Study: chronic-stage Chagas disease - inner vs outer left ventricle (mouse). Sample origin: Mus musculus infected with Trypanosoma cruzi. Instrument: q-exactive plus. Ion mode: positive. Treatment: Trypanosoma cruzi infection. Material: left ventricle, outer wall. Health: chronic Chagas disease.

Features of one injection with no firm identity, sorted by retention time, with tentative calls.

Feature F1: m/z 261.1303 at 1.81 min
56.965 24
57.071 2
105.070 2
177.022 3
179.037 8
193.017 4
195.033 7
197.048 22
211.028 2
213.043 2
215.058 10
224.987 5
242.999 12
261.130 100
Composition C10H22NaO6+; not identified further. Another ion of the same compound would help confirm this.

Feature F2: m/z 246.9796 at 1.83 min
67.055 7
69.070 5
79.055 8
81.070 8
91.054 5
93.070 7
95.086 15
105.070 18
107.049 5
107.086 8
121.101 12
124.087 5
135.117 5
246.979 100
No confident match or formula.

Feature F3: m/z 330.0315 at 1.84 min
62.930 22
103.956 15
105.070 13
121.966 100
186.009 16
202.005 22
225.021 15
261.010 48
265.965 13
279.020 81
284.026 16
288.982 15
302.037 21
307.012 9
Losses from the precursor: CO to 302.037, CH2O2 to 284.026. By mass alone: 105.070 C8H9+.

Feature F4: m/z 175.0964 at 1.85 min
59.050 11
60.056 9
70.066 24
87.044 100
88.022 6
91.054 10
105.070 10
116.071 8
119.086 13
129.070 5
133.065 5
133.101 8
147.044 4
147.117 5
By mass alone: 116.071 C5H10NO2+, 87.044 C4H7O2+, 70.066 C4H8N+, 59.050 C3H7O+. Possible markers: 70.066 (proline immonium).

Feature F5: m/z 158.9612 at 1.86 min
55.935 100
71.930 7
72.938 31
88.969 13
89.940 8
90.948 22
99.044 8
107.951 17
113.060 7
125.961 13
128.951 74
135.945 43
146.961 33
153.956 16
Likely inorganic or metal-containing ion.

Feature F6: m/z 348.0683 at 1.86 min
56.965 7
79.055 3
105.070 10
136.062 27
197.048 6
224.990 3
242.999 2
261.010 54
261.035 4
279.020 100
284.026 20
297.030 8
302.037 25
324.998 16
Tentative composition C10H15N5O7P+. A better scan would help confirm this. Some main peaks are unassigned, so the spectrum may be mixed.

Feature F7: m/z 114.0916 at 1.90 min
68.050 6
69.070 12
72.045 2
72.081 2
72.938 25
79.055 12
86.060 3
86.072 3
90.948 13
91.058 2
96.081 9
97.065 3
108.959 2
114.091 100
C6H12NO+; most likely C6H11NO as [M+H]+. No structure assigned.
Candidates for C6H11NO [M+H]+, with the chance of each: Caprolactam, OC1=NCCCCC1 (0.42); cyclopentanecarboxamide, NC(=O)C1CCCC1 (0.03); 2-hydroxyhexanenitrile, CCCCC(O)C#N (0.03); not listed (0.52)
Peak assignments: 68.050 = C4H6N+ (C2H6O lost); 69.070 = C5H9+ (CH3NO lost); 72.045 = C3H6NO+ (C3H6 lost); 72.081 = C4H10N+ (C2H2O lost); 79.055 = C6H7+ (H2O + NH3 lost); 86.060 = C4H8NO+ (C2H4 lost); 96.081 = C6H10N+ (H2O lost); 97.065 = C6H9O+ (NH3 lost); 114.091 = C6H12NO+ precursor

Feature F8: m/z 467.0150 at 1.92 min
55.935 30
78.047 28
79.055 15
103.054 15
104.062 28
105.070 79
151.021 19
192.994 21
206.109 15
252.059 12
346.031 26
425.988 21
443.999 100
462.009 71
Reads as iron adduct ion (FeC17H17NO11+).
